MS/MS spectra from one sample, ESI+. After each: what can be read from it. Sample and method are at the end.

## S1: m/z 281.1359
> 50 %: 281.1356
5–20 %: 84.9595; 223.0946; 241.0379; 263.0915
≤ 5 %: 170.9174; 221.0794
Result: Ion formula probably C13H22NaO5+. Another ion of the same compound would help confirm this. Eluted at 124 s.

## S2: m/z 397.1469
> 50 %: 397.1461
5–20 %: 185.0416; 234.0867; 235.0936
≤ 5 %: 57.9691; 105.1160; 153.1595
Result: Tentatively Dihydrosyringin, COc1cc(CCCO)cc(OC)c1OC1OC(CO)C(O)C(O)C1O or a related isomer (C17H26O9, [M+Na]+). Class: Organooxygen compounds. Confidence 0.52. Eluted at 128 s.
Annotated peaks: 185.0416 C6H10NaO5+ | 234.0867 C11H15NaO4+• | 235.0936 C11H16NaO4+ | 397.1461 C17H26NaO9+ (precursor)
Ranked candidates for C17H26O9 [M+Na]+: Dihydrosyringin, COc1cc(CCCO)cc(OC)c1OC1OC(CO)C(O)C(O)C1O 52% | none of these 48%

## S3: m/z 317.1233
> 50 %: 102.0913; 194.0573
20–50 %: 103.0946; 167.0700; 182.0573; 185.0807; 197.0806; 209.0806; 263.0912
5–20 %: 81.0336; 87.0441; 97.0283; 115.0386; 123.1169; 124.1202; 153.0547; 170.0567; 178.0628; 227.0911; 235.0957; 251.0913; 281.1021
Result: Likely formula C14H20O8 ([M+H]+, ion C14H21O8+). Confidence 0.95. Eluted at 128 s.
Annotated peaks: 81.0336 C5H5O+ | 87.0441 C4H7O2+ | 97.0283 C5H5O2+ | 115.0386 C5H7O3+ | 123.1169 C9H15+ | 153.0547 C8H9O3+ | 167.0700 C9H11O3+ | 170.0567 C8H10O4+• | 178.0628 C10H10O3+• | 182.0573 C9H10O4+• | 185.0807 C9H13O4+ | 194.0573 C10H10O4+• | 197.0806 C10H13O4+ | 209.0806 C11H13O4+ | 227.0911 C11H15O5+ | 235.0957 C13H15O4+ | 251.0913 C13H15O5+ | 263.0912 C14H15O5+ | 281.1021 C14H17O6+

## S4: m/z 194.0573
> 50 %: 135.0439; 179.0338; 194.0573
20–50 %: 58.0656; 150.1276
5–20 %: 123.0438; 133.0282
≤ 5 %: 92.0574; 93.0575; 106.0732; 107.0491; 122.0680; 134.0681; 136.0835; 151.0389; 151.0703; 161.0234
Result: Low-mass fragments fit 123.0438 C7H7O2+, 58.0656 C3H8N+. Eluted at 130 s.

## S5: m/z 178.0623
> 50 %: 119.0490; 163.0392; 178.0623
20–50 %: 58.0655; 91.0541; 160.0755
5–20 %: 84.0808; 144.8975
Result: Probably not a sample metabolite as such: calcium adduct ion, CaC4H14N2O3+. Confidence 0.57. Eluted at 133 s.

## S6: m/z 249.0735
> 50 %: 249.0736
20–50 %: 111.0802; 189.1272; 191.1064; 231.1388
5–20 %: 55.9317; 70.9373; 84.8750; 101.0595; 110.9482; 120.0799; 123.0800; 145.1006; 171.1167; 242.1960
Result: Low-mass fragments fit 145.1006 C11H13+, 123.0800 C8H11O+, 111.0802 C7H11O+, 101.0595 C5H9O2+. Eluted at 142 s.

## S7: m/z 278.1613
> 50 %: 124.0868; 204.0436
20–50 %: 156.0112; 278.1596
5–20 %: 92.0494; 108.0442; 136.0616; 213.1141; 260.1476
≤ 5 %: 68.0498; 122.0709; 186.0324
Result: Low-mass fragments fit 136.0616 C5H6N5+, 124.0868 C6H10N3+, 92.0494 C6H6N+. Eluted at 142 s.

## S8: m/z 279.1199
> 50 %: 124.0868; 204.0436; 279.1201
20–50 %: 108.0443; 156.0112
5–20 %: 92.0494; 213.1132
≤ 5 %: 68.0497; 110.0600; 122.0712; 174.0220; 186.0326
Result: Ion formula probably C13H20NaO5+. Another ion of the same compound would help confirm this. Eluted at 144 s.

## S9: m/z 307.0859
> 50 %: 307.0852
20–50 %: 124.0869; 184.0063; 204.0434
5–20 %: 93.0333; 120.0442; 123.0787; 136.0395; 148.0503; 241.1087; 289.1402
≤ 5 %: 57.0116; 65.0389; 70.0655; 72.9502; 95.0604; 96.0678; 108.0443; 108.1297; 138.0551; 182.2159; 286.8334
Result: Likely Cc1cc(C)nc(NS(=O)(=O)c2ccc(NC=O)cc2)n1 (C13H14N4O3S, [M+H]+). Confidence 0.72. Eluted at 144 s.
Annotated peaks: 65.0389 C5H5+ | 70.0655 C4H8N+ | 93.0333 C6H5O+ | 95.0604 C5H7N2+ | 108.0443 C6H6NO+ | 120.0442 C7H6NO+ from *c1ccc(NC=O)cc1 | 123.0787 C6H9N3+• | 124.0869 C6H10N3+ from *Nc1nc(C)cc(C)n1 | 136.0395 C7H6NO2+ | 138.0551 C7H8NO2+ | 148.0503 C7H6N3O+ | 184.0063 C7H6NO3S+ from *S(=O)(=O)c1ccc(NC=O)cc1 | 204.0434 C6H10N3O3S+ | 241.1087 C13H13N4O+ | 307.0852 C13H15N4O3S+ (precursor)
Ranked candidates for C13H14N4O3S [M+H]+: Cc1cc(C)nc(NS(=O)(=O)c2ccc(NC=O)cc2)n1 72% | none of these 28%

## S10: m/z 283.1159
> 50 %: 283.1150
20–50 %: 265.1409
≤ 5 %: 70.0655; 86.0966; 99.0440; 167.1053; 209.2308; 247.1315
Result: Ion formula probably C12H20NaO6+. This scan alone may not settle the call. Eluted at 144 s.

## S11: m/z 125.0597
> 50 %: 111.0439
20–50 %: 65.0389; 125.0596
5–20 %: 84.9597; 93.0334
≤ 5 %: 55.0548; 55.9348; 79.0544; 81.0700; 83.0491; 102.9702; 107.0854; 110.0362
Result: Likely Guaiacol, COc1ccccc1O (C7H8O2, [M+H]+). Class: Phenols. Confidence 0.86. Eluted at 145 s.
Annotated peaks: 65.0389 C5H5+ | 93.0334 C6H5O+ | 111.0439 C6H7O2+ | 125.0596 C7H9O2+ (precursor)
Ranked candidates for C7H8O2 [M+H]+: Guaiacol, COc1ccccc1O 86% | methyl cyclopenta-1,4-diene-1-carboxylate, COC(=O)C1=CCC=C1 6% | none of these 8%

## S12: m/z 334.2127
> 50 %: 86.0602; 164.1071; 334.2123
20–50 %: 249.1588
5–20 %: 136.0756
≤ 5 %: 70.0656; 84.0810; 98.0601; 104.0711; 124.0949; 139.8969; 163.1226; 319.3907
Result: Likely formula C18H27N3O3 ([M+H]+, ion C18H28N3O3+). Confidence 0.80. Eluted at 151 s.
Annotated peaks: 70.0656 C4H8N+ | 84.0810 C5H10N+ | 86.0602 C4H8NO+ | 98.0601 C5H8NO+ | 104.0711 C4H10NO2+ | 136.0756 C8H10NO+ | 163.1226 C10H15N2+ | 164.1071 C10H14NO+ | 249.1588 C14H21N2O2+ | 334.2123 C18H28N3O3+ (precursor)

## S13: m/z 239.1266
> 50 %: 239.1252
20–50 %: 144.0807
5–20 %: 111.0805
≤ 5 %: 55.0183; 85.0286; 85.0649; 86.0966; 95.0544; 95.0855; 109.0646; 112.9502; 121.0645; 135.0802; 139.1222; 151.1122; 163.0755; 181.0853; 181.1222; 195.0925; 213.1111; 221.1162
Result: Low-mass fragments fit 144.0807 C10H10N+, 135.0802 C9H11O+, 121.0645 C8H9O+, 111.0805 C7H11O+, 109.0646 C7H9O+, 95.0855 C7H11+, 86.0966 C5H12N+, 85.0649 C5H9O+, 85.0286 C4H5O2+. Eluted at 153 s.

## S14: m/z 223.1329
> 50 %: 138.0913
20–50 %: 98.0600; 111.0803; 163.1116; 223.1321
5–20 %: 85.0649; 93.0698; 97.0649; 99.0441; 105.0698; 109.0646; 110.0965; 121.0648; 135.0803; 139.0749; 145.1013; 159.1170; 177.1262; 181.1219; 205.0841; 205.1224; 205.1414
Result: Composition C13H19O3+; not identified further. Eluted at 153 s.

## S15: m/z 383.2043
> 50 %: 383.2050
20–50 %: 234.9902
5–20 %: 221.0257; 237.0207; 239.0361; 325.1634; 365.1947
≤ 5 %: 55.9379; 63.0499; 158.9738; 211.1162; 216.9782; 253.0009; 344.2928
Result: Likely formula C18H32O7 ([M+Na]+, ion C18H32NaO7+). Eluted at 154 s.

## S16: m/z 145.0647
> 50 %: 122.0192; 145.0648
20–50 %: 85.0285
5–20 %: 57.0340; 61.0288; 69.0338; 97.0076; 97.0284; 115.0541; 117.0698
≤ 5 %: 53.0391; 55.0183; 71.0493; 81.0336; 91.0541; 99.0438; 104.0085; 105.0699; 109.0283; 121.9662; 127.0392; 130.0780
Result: Ion formula probably C10H9O+. Eluted at 157 s.

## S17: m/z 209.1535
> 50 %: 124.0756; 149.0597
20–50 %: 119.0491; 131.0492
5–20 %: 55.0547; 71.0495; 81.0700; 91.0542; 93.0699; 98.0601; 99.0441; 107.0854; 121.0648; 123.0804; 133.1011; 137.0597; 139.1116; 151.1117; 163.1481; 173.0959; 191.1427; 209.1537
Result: Composition C13H21O2+; not identified further. Much of the strong signal is not assigned to this ion. Eluted at 159 s.

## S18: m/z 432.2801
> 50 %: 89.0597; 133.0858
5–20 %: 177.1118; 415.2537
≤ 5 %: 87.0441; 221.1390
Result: Likely Nonaethylene glycol, OCCOCCOCCOCCOCCOCCOCCOCCOCCO (C18H38O10, [M+NH4]+). Confidence 0.88. Eluted at 160 s.
Annotated peaks: 87.0441 C4H7O2+ | 89.0597 C4H9O2+ from *CCOCCO | 133.0858 C6H13O3+ from *CCOCCOCCO | 177.1118 C8H17O4+ from *CCOCCOCCOCCO | 415.2537 C18H39O10+
Ranked candidates for C18H38O10 [M+NH4]+: Nonaethylene glycol, OCCOCCOCCOCCOCCOCCOCCOCCOCCO 88% | none of these 12%

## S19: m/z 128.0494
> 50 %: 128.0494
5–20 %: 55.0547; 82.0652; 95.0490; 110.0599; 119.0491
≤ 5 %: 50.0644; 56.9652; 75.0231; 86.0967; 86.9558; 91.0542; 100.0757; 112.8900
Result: Ion formula probably C9H6N+. Another ion of the same compound would help confirm this. Eluted at 162 s.

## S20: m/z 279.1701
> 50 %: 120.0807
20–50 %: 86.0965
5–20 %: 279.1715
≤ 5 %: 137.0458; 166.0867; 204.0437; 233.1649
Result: Tentatively H-Phe-Leu-OH, CC(C)CC(NC(=O)C(N)Cc1ccccc1)C(=O)O or a related isomer (C15H22N2O3, [M+H]+). Confidence 0.54. Eluted at 164 s.
Annotated peaks: 86.0965 C5H12N+ | 120.0807 C8H10N+ | 279.1715 C15H23N2O3+ (precursor)

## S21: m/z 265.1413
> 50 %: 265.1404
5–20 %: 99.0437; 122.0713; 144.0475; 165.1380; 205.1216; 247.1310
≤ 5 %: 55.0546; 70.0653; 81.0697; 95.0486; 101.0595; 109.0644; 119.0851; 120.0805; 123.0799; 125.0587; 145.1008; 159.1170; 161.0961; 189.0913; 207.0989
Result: Losses from the precursor: H2O to 247.1310. Low-mass fragments fit 145.1008 C11H13+, 123.0799 C8H11O+, 122.0713 C6H8N3+, 120.0805 C8H10N+, 119.0851 C9H11+, 109.0644 C7H9O+, 101.0595 C5H9O2+, 99.0437 C5H7O2+, 95.0486 C6H7O+, 81.0697 C6H9+, 70.0653 C4H8N+, 55.0546 C4H7+. Possible markers: 120.0805 (phenylalanine immonium), 70.0653 (proline immonium). Eluted at 167 s.

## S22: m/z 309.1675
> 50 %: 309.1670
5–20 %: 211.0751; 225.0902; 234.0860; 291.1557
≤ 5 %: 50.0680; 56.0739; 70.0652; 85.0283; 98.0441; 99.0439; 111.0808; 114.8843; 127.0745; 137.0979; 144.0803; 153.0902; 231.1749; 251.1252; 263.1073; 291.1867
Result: Low-mass fragments fit 144.0803 C10H10N+, 111.0808 C7H11O+, 99.0439 C5H7O2+, 85.0283 C4H5O2+, 70.0652 C4H8N+. Possible markers: 70.0652 (proline immonium). Eluted at 167 s.

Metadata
Source given for the study: environmental samples
Acquired on: Q Exactive
Method: C18 reversed-phase, positive mode, Q Exactive DDA
Project: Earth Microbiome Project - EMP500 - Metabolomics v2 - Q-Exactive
